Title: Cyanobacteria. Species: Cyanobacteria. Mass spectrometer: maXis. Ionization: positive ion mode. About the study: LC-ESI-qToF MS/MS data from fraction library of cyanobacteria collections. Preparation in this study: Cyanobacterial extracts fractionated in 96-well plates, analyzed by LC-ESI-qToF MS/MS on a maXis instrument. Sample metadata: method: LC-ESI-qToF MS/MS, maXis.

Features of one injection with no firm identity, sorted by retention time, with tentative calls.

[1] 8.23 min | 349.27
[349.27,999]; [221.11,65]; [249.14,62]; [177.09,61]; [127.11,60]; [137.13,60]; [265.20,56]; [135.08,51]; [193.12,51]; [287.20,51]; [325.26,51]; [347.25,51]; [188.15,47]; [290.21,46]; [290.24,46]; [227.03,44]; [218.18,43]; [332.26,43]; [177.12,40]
Best ion formula, uncertain: C22H37O3+. A better scan would help confirm this.

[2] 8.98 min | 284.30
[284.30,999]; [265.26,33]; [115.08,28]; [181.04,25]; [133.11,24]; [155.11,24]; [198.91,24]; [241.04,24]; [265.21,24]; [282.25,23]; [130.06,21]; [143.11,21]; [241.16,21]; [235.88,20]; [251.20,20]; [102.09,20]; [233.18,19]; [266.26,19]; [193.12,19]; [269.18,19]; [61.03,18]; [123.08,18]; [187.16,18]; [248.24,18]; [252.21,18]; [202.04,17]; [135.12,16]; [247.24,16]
Best ion formula, uncertain: C18H38NO+.

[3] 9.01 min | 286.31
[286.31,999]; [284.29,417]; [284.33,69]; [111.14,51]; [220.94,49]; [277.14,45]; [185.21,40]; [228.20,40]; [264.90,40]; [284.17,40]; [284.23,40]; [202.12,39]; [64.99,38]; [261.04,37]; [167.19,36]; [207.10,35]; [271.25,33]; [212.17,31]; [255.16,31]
Composition C18H40NO+; not identified further. A better scan would help confirm this.

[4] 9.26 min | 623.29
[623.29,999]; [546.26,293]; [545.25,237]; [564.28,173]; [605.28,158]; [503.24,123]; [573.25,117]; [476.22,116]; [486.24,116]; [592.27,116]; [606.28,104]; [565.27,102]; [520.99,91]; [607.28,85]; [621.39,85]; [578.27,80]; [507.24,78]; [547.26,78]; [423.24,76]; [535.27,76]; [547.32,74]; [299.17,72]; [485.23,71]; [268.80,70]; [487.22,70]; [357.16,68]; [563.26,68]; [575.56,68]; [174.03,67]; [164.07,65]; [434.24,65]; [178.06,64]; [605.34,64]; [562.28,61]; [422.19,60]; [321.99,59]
Ion C36H39N4O6+, likely [M+H]+ of C36H38N4O6; structure open. Likely class: Tetrapyrroles and derivatives. A better scan would help confirm this.

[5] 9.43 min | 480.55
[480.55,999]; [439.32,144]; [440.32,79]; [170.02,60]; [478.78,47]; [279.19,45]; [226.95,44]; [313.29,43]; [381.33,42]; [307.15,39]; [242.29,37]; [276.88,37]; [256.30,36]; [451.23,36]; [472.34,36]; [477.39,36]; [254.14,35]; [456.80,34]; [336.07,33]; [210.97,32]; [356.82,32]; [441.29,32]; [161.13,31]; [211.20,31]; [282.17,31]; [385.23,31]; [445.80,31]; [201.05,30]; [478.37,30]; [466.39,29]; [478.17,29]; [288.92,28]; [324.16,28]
Best ion formula, uncertain: C33H70N+.

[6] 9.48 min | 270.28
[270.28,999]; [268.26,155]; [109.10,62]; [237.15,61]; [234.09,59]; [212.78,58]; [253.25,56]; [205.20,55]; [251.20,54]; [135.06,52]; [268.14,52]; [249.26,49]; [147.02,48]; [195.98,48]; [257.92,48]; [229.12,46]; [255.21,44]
Best ion formula, uncertain: C17H36NO+. A better scan would help confirm this.

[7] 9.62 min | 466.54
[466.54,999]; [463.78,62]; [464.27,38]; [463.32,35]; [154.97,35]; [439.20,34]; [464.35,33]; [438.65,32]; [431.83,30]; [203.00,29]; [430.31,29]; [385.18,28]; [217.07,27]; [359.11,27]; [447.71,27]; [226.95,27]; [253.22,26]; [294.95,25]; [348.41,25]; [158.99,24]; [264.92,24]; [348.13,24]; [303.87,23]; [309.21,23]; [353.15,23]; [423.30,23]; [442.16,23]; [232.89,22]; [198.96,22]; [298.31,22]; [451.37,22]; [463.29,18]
Best ion formula, uncertain: C32H68N+. A better scan would help confirm this.

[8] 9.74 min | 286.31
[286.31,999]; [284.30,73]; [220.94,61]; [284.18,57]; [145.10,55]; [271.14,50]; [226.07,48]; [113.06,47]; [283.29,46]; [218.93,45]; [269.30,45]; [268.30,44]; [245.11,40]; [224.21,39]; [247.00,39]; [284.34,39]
Best ion formula, uncertain: C18H40NO+. A better scan would help confirm this.

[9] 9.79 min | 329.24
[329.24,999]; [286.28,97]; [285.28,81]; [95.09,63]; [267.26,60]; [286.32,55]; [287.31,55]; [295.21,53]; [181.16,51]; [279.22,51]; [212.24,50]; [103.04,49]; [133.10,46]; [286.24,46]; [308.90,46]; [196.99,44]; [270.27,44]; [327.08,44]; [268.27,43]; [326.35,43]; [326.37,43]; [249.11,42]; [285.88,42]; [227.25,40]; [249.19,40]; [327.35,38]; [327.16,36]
Best ion formula, uncertain: C20H34NaO2+. Another ion of the same compound would help confirm this.

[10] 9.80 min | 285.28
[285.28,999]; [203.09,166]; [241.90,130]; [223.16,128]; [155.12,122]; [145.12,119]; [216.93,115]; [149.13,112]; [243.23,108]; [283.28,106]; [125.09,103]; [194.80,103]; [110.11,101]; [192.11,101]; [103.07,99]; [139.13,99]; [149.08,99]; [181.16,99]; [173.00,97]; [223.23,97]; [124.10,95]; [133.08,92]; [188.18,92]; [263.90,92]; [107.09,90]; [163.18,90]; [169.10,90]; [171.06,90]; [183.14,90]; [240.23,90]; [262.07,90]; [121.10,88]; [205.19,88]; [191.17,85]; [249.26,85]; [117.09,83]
Best ion formula, uncertain: C18H37O2+. A better scan would help confirm this.

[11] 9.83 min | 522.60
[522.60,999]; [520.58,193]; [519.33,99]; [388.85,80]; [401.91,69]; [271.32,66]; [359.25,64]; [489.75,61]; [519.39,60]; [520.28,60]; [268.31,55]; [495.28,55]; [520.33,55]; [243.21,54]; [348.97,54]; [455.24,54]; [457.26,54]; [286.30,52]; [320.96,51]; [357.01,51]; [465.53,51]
Best ion formula, uncertain: C36H76N+.

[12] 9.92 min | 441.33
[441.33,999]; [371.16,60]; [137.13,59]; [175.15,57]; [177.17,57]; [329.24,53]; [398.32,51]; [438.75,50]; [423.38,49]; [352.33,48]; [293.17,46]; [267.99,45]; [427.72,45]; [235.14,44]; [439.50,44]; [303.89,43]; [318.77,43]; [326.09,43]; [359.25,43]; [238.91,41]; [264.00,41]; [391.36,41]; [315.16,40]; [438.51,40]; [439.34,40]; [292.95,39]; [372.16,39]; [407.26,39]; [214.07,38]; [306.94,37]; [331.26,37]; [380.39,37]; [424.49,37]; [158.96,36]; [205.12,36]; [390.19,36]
Best ion formula, uncertain: C27H46NaO3+. Another ion of the same compound would help confirm this.

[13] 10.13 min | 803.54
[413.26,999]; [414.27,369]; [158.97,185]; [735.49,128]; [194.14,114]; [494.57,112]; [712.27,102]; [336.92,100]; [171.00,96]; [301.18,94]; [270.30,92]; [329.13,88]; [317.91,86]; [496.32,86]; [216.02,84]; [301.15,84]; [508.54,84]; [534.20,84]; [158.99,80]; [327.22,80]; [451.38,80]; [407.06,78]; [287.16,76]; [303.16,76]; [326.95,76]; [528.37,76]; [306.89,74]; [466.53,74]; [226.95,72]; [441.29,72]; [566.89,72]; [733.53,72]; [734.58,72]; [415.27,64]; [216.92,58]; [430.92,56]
Best ion formula, uncertain: C48H76NaO8+.

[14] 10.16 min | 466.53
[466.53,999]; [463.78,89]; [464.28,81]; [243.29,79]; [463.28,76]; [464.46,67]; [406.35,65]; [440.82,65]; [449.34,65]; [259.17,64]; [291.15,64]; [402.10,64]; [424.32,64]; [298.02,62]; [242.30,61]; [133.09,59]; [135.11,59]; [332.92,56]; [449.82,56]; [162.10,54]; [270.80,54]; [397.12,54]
Best ion formula, uncertain: C32H68N+. A better scan would help confirm this.

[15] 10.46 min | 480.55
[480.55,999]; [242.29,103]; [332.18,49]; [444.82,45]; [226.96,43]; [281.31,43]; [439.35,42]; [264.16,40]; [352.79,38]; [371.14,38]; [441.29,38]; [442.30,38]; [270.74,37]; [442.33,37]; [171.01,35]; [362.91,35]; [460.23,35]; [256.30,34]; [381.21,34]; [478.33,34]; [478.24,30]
Best ion formula, uncertain: C33H70N+. A better scan would help confirm this.
